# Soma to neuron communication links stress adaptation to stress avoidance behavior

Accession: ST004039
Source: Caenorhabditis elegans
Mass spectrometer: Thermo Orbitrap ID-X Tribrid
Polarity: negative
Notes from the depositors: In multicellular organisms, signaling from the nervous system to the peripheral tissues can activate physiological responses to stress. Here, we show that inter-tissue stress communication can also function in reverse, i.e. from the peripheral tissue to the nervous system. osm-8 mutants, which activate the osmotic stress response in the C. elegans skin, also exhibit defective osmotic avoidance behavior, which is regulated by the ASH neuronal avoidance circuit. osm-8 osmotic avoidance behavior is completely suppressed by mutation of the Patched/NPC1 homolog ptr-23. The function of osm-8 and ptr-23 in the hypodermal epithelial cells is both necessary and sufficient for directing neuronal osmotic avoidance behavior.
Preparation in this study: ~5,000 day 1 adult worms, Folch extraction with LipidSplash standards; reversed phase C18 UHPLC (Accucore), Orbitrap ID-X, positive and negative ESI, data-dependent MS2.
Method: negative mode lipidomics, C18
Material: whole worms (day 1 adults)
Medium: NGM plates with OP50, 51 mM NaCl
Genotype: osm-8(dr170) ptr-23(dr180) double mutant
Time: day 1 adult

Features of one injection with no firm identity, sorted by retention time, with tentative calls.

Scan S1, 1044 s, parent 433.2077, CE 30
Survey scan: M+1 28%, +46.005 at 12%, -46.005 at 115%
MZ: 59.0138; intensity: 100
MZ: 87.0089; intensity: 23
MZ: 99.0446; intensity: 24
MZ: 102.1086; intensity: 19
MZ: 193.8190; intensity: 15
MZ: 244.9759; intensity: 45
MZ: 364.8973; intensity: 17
Tentative composition C20H33O10-. This scan alone may not settle the call.

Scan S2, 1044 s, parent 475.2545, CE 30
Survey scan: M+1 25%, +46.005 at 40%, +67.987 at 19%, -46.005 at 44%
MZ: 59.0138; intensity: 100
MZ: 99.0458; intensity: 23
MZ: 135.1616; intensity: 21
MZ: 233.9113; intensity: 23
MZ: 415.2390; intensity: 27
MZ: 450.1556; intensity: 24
Tentative composition C23H39O10-. This scan alone may not settle the call.

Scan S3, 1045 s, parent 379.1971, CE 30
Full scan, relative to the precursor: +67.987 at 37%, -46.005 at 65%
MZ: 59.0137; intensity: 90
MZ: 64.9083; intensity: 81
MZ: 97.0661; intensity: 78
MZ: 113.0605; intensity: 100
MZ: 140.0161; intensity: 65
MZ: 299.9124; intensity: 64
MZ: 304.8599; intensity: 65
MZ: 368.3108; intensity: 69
Tentative composition C17H31O9-. This scan alone may not settle the call. Some main peaks are unassigned, so the spectrum may be mixed.

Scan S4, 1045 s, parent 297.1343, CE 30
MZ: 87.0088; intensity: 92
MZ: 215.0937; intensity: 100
Tentative composition C15H21O6-. This scan alone may not settle the call. The spectrum may be mixed.

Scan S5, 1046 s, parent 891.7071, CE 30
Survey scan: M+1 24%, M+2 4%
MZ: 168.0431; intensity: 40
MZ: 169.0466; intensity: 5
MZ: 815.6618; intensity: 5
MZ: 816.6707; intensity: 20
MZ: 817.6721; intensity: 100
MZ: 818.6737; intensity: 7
Tentative composition C49H98N2O9P-. What was isolated is the M+2 isotope of that ion.

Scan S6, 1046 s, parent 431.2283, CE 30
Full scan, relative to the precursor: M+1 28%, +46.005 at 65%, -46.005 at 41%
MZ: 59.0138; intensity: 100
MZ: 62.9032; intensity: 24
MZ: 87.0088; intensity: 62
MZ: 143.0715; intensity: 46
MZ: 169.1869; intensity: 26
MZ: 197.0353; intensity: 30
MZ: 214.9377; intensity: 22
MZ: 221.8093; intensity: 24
Composition C21H35O9-; not identified further. This scan alone may not settle the call.

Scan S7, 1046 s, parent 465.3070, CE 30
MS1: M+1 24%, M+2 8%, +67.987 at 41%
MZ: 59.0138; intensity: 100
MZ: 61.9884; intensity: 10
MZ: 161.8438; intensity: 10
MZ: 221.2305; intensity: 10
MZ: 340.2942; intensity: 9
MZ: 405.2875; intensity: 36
Losses from the precursor: C2H4O2 to 405.2875. Formula: undetermined. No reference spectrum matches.

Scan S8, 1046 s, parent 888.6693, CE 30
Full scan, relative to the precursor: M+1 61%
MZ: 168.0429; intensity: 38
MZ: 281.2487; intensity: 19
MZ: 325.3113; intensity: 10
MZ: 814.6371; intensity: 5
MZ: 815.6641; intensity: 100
Tentative composition C49H95NO10P-.
